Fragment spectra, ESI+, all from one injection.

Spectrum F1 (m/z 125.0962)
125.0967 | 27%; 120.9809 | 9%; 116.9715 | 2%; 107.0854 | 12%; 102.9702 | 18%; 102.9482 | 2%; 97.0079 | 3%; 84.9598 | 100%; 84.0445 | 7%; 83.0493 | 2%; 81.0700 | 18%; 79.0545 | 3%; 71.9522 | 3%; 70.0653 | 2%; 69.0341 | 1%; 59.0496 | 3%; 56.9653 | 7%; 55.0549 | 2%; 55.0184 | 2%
Ion C8H13O+, likely [M+H]+ of C8H12O; structure open. Some main peaks are unassigned, so the spectrum may be mixed. It comes off at 2.5 min.

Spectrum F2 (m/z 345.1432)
345.1424 | 100% C16H22N2NaO5+ precursor; 296.8686 | 6%; 204.0649 | 35% C11H10NO3+; 123.0436 | 19% C7H7O2+; 84.0810 | 8% C5H10N+; 65.9221 | 5%
Best ion formula, uncertain: C16H22N2NaO5+. A better scan would help confirm this. It comes off at 2.5 min.

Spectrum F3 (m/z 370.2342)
370.2341 | 100% C18H32N3O5+ precursor; 324.2283 | 27% C17H30N3O3+ loss of CH2O2; 228.7652 | 1%; 156.0768 | 20% C6H10N3O2+; 136.0750 | 1%; 132.9134 | 1%; 111.0732 | 2%; 110.0713 | 49% C5H8N3+; 95.0605 | 10% C5H7N2+; 84.0806 | 1%; 63.0156 | 1%
Best ion formula, uncertain: C18H32N3O5+. It comes off at 2.6 min.

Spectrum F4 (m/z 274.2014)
274.2015 | 100% C14H28NO4+ precursor; 256.1907 | 61% C14H26NO3+ loss of H2O; 238.1796 | 24% C14H24NO2+ loss of 2 H2O; 206.9535 | 7%
Ion C14H28NO4+, likely [M+H]+ of C14H27NO4; structure open. It comes off at 2.6 min.

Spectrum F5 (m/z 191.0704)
191.0701 | 100% C11H11O3+ precursor; 163.0755 | 65% C10H11O2+ loss of CO; 148.0520 | 8% C9H8O2+•; 146.0599 | 8%; 145.1014 | 7%; 131.0858 | 19%; 129.1445 | 5%; 124.1260 | 5%; 112.0188 | 5%; 111.0816 | 4%; 63.9093 | 4%
Ion C11H11O3+, likely [M+H]+ of C11H10O3; structure open. A better scan would help confirm this. It comes off at 2.6 min.
Possible structures for C11H10O3 [M+H]+ (probability): 7-methoxy-3-methyl-1-benzofuran-5-carbaldehyde, COc1cc(C=O)cc2c(C)coc12 (0.10); 7-methoxy-3-methyl-1-benzofuran-2-carbaldehyde, COc1cccc2c(C)c(C=O)oc12 (0.04); 5-methoxy-6-methylindene-1,3-dione, COc1cc2c(cc1C)C(=O)CC2=O (0.03); none of these (0.83)

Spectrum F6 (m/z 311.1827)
311.1828 | 100% C15H28NaO5+ precursor; 293.1714 | 17% C15H26NaO4+ loss of H2O; 293.1123 | 2%; 278.0757 | 1%; 263.1615 | 10% C14H24NaO3+ loss of CH4O2; 209.8975 | 1%; 180.0662 | 1%; 157.9404 | 1%; 152.0703 | 2%; 122.1578 | 1%; 97.0467 | 1%; 65.9127 | 1%
Best ion formula, uncertain: C15H28NaO5+. It comes off at 2.6 min.

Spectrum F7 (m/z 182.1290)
182.1289 | 100% C9H16N3O+ precursor; 176.9821 | 2%; 164.0709 | 6%; 140.0818 | 9% C6H10N3O+ loss of C3H6; 139.0741 | 19% C6H9N3O+•; 137.8697 | 1%; 136.0760 | 9% C8H10NO+ loss of CH6N2; 126.0661 | 14% C5H8N3O+ loss of C4H8; 56.9146 | 1%
Best ion formula, uncertain: C9H16N3O+. It comes off at 2.6 min.

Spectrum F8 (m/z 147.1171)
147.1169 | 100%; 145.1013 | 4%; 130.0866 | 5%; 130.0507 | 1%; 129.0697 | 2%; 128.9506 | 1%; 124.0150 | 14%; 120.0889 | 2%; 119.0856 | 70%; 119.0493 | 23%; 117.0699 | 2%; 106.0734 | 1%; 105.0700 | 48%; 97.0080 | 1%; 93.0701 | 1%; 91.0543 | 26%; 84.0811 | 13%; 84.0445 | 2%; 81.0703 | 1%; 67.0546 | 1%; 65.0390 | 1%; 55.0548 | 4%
Losses from the precursor: C2H4 to 119.0856, C3H6 to 105.0700, C4H8 to 91.0543. Low-mass fragments fit 145.1013 C11H13+, 119.0856 C9H11+, 105.0700 C8H9+, 91.0543 C7H7+, 55.0548 C4H7+. It comes off at 2.6 min.

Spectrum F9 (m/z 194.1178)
194.1176 | 100% C11H16NO2+ precursor; 141.8765 | 1%; 135.0441 | 61% C8H7O2+ loss of C3H9N; 134.1045 | 1%; 133.1011 | 6% C10H13+ loss of CH3NO2; 107.0489 | 2%; 105.0691 | 1%; 104.8639 | 1%; 79.9103 | 1%; 58.0656 | 18% C3H8N+
Tentatively (4-carboxyphenyl)methyl-trimethylazanium, C[N+](C)(C)Cc1ccc(C(=O)O)cc1 (C11H16NO2, [M]+). It comes off at 2.6 min.
Possible structures for C11H16NO2 [M]+ (probability): (4-carboxyphenyl)methyl-trimethylazanium, C[N+](C)(C)Cc1ccc(C(=O)O)cc1 (0.57); (3-carboxyphenyl)methyl-trimethylazanium, C[N+](C)(C)Cc1cccc(C(=O)O)c1 (0.06); none of these (0.37)

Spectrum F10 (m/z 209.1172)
209.1171 | 52% C12H17O3+ precursor; 191.1066 | 56% C12H15O2+ loss of H2O; 186.0437 | 3%; 173.0956 | 3%; 167.1069 | 22% C10H15O2+ loss of C2H2O; 163.1116 | 63% C11H15O+ loss of CH2O2; 149.0962 | 100% C10H13O+ loss of C2H4O2; 149.0601 | 3%; 147.0806 | 9% C10H11O+ loss of C2H6O2; 145.1011 | 63% C11H13+ loss of CH2O2 + H2O; 135.1168 | 33% C10H15+ loss of C2H2O3; 131.0855 | 44% C10H11+ loss of C2H6O3; 121.1012 | 34% C9H13+ loss of C3H4O3; 119.0857 | 9% C9H11+ loss of C3H6O3; 107.0855 | 14% C8H11+; 105.0699 | 4%; 94.9476 | 2%; 93.0700 | 7% C7H9+; 83.0493 | 2%; 81.0701 | 2%; 79.0545 | 9% C6H7+; 67.0546 | 11% C5H7+
Tentatively 12-hydroxyjasmonic acid, O=C(O)CC1CCC(=O)C1CC=CCCO or a related isomer (C12H18O4, [M+H-H2O]+). It comes off at 2.7 min.
Possible structures for C12H18O4 [M+H-H2O]+ (probability): 12-hydroxyjasmonic acid, O=C(O)CC1CCC(=O)C1CC=CCCO (0.22); 4'-hydroxyjasmonic acid, CC(O)C=CCC1C(=O)CCC1CC(=O)O (0.06); none of these (0.72)

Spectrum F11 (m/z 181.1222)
181.1219 | 9% C11H17O2+ precursor; 174.9118 | 1%; 164.0711 | 2%; 163.1119 | 14% C11H15O+ loss of H2O; 145.1014 | 7% C11H13+ loss of 2 H2O; 136.0751 | 2%; 135.1165 | 17% C10H15+ loss of CH2O2; 135.0439 | 5%; 130.9400 | 1%; 122.1044 | 3%; 121.1012 | 100% C9H13+ loss of C2H4O2; 119.0855 | 8% C9H11+ loss of C2H6O2; 107.0854 | 3%; 93.0699 | 12% C7H9+ loss of C4H8O2; 91.0545 | 2%; 81.0700 | 10% C6H9+; 79.0545 | 7% C6H7+
Ion C11H17O2+, likely [M+H]+ of C11H16O2; structure open. It comes off at 2.7 min.

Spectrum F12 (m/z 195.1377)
195.1378 | 16% C12H19O2+ precursor; 177.1272 | 6% C12H17O+ loss of H2O; 177.0549 | 3%; 151.1119 | 6% C10H15O+ loss of C2H4O; 149.1329 | 16% C11H17+ loss of CH2O2; 149.0973 | 3%; 136.0473 | 14%; 135.1168 | 100% C10H15+ loss of C2H4O2; 135.0803 | 3%; 135.0442 | 66%; 133.1009 | 5% C10H13+ loss of C2H6O2; 125.0597 | 7% C7H9O2+ loss of C5H10; 121.1011 | 5% C9H13+ loss of C3H6O2; 107.0856 | 27% C8H11+ loss of C4H8O2; 95.0859 | 3%; 95.0495 | 4% C6H7O+; 93.0698 | 36% C7H9+; 87.0437 | 3%; 81.0703 | 4% C6H9+; 79.0545 | 20% C6H7+; 58.0657 | 21%
Ion C12H19O2+, likely [M+H]+ of C12H18O2; structure open. It comes off at 2.7 min.
Possible structures (probability): C=C(C)C1CC=C(C)C(OC(C)=O)C1 as [M+H]+ (0.34); cucurbic acid, CCC=CCC1C(O)CCC1CC(=O)O as [M+H-H2O]+ (0.04); none of these (0.62)

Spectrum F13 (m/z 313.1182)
313.1179 | 72% C17H17N2O4+ precursor; 295.0960 | 3%; 272.0668 | 2%; 188.0705 | 40% C11H10NO2+; 184.0602 | 35% C8H10NO4+; 182.0449 | 4%; 170.0603 | 7% C11H8NO+; 146.0599 | 23% C9H8NO+; 144.0805 | 2%; 140.9287 | 2%; 138.0549 | 15% C7H8NO2+; 136.0389 | 3%; 130.0655 | 6% C9H8N+; 126.0550 | 100% C6H8NO2+; 123.0440 | 3%; 118.0651 | 2%; 111.0443 | 2%; 85.1128 | 2%; 62.9127 | 2%
Tentatively Calipyridone C, Cc1cc(O)cc(=O)n1C(Cc1c[nH]c2ccccc12)C(=O)O (C17H16N2O4, [M+H]+). It comes off at 2.7 min.
Possible structures for C17H16N2O4 [M+H]+ (probability): Calipyridone C, Cc1cc(O)cc(=O)n1C(Cc1c[nH]c2ccccc12)C(=O)O (0.52); none of these (0.48)

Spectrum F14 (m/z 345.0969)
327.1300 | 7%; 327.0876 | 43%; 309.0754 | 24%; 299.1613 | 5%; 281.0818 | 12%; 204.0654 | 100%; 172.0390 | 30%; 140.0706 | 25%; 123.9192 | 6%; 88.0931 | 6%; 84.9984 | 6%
Ion formula C18H17O7+; adduct and structure open. A better scan would help confirm this. Some main peaks are unassigned, so the spectrum may be mixed. It comes off at 2.7 min.

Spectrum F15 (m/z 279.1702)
279.1692 | 5% C15H23N2O3+ precursor; 204.0428 | 4%; 166.0865 | 12% C9H12NO2+; 124.0866 | 3%; 120.0807 | 62% C8H10N+; 100.0402 | 3%; 86.0965 | 100% C5H12N+; 71.0274 | 2%; 54.0002 | 2%
[M+H]+ of C15H22N2O3; probably H-Leu-Phe-OH, CC(C)CC(N)C(=O)NC(Cc1ccccc1)C(=O)O or a near isomer. Likely class: Carboxylic acids and derivatives. It comes off at 2.7 min.
Possible structures for C15H22N2O3 [M+H]+ (probability): H-Leu-Phe-OH, CC(C)CC(N)C(=O)NC(Cc1ccccc1)C(=O)O (0.46); H-Ile-Phe, CCC(C)C(N)C(=O)NC(Cc1ccccc1)C(=O)O (0.06); none of these (0.48)

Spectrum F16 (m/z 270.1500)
270.1486 | 100% C17H20NO2+ precursor; 246.9662 | 5%; 170.0963 | 62% C12H12N+; 110.0714 | 4%; 101.0597 | 14% C5H9O2+; 84.0811 | 5% C5H10N+; 83.0494 | 5% C5H7O+; 70.0655 | 3% C4H8N+; 55.0547 | 8% C4H7+; 54.9181 | 3%; 51.0600 | 3%
Ion C17H20NO2+, likely [M]+ of C17H20NO2; structure open. It comes off at 2.8 min.
Possible structures for C17H20NO2 [M]+ (probability): O=C(O)CCCC[n+]1ccc(Cc2ccccc2)cc1 (in silico) (0.09); O=C(O)CCCC[n+]1cccc(Cc2ccccc2)c1 (in silico) (0.08); none of these (0.83)

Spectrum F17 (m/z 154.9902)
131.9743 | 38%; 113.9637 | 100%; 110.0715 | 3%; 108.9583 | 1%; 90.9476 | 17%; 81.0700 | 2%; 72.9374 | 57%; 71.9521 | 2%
Reads as inorganic or metal-containing ion. It comes off at 2.8 min.

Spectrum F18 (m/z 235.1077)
235.1077 | 100% C12H15N2O3+ precursor; 218.1003 | 3%; 217.0972 | 83% C12H13N2O2+ loss of H2O; 192.0847 | 2%; 191.0814 | 65% C10H11N2O2+ loss of C2H4O; 189.1023 | 14% C11H13N2O+ loss of CH2O2; 175.1484 | 1%; 173.0713 | 4% C10H9N2O+ loss of C2H6O2; 161.1073 | 5% C10H13N2+ loss of C2H2O3; 147.0915 | 16% C9H11N2+ loss of C3H4O3
Tentatively 4-(2-hydroxyethyl)-6,7-dimethyl-1H-quinoxaline-2,3-dione, Cc1cc2[nH]c(=O)c(=O)n(CCO)c2cc1C (C12H14N2O3, [M+H]+). It comes off at 2.9 min.
Possible structures for C12H14N2O3 [M+H]+ (probability): 4-(2-hydroxyethyl)-6,7-dimethyl-1H-quinoxaline-2,3-dione, Cc1cc2[nH]c(=O)c(=O)n(CCO)c2cc1C (0.56); none of these (0.44)

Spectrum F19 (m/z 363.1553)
363.1543 | 12% C18H23N2O6+ precursor; 345.1431 | 5%; 317.1508 | 3%; 303.1340 | 10% C16H19N2O4+ loss of C2H4O2; 275.1371 | 13%; 257.1304 | 2%; 204.0312 | 19%; 195.0852 | 2%; 194.0812 | 100% C10H12NO3+; 168.0655 | 3%; 166.0865 | 46% C9H12NO2+; 156.0635 | 4%; 152.0707 | 50% C8H10NO2+; 124.0756 | 2%; 120.0802 | 2%; 116.0700 | 2%; 108.0807 | 3%
Best ion formula, uncertain: C18H23N2O6+. It comes off at 2.9 min.

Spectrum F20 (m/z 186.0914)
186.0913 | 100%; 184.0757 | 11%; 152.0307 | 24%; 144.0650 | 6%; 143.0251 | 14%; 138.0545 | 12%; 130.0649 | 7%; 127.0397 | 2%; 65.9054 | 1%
Low-mass fragments fit 130.0649 C9H8N+, 127.0397 C6H7O3+. It comes off at 3.0 min.

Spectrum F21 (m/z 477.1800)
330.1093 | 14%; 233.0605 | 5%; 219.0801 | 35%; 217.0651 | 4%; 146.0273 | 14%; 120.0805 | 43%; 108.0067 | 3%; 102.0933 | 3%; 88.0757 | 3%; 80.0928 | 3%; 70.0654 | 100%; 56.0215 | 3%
Candidate ion formulas, none certain: C22H29N4O6S+ (score 0.14, explains 88%). Low-mass fragments fit 120.0805 C8H10N+, 70.0654 C4H8N+. It comes off at 3.0 min.

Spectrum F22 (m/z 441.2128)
441.2129 | 100% C23H29N4O5+ precursor; 424.1822 | 3%; 337.9555 | 3%; 285.1113 | 25% C17H17O4+; 283.0965 | 4% C17H15O4+; 267.1022 | 23% C17H15O3+; 225.0912 | 47% C15H13O2+; 223.0758 | 5% C15H11O2+; 189.8870 | 3%; 176.1069 | 5% C11H14NO+; 157.1086 | 28% C6H13N4O+; 140.0816 | 4% C6H10N3O+; 131.1284 | 4% C5H15N4+; 115.0866 | 12% C5H11N2O+; 114.1027 | 17% C5H12N3+; 98.0601 | 75% C5H8NO+; 97.0761 | 29% C5H9N2+; 72.0811 | 13% C4H10N+; 55.0547 | 4% C4H7+
Ion C23H29N4O5+, likely [M+H]+ of C23H28N4O5; structure open. It comes off at 3.1 min.
Possible structures for C23H28N4O5 [M+H]+ (probability): N=C(N)NCCCCNC(=O)C1c2cc(CCC(=O)O)ccc2OC1c1ccc(O)cc1 (in silico) (0.13); N=C(N)NCCCCNC(=O)C1C(c2ccc(O)cc2)C(C(=O)O)C1c1ccc(O)cc1 (in silico) (0.03); none of these (0.84)

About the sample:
Organism or sample type: Mus musculus
Instrument: Q Exactive
Setting: chronic disruption of rhythms
Method: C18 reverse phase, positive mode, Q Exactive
Treatment: vehicle (borate-buffered saline)
Social defeat: SHC
Material: feces
Time: day -1
Strain: C57BL/6N
Latitude and longitude as deposited: 40.10 N, 107.25 W
Title: ONR Primary - Stool
Accession: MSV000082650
